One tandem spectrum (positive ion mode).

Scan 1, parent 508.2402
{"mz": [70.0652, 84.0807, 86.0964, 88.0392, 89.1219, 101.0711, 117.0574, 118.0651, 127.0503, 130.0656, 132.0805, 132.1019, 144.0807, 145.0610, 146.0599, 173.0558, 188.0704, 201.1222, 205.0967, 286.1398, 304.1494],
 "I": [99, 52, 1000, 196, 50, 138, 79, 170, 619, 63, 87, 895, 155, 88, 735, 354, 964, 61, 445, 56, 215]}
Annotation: By mass alone: 173.0558 C6H9N2O4+, 145.0610 C5H9N2O3+, 144.0807 C10H10N+, 132.1019 C6H14NO2+, 132.0805 C9H10N+, 130.0656 C9H8N+, 127.0503 C5H7N2O2+, 118.0651 C8H8N+, 101.0711 C4H9N2O+, 88.0392 C3H6NO2+, 86.0964 C5H12N+, 84.0807 C5H10N+, 70.0652 C4H8N+. Commonly read as 86.0964 (leucine or isoleucine immonium), though other structures fit. Tentative formulas, best first: C23H34N5O8+ 0.12. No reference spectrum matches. Retention 165 s.

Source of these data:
Source: Mus musculus
Instrument: Q Exactive
Dataset: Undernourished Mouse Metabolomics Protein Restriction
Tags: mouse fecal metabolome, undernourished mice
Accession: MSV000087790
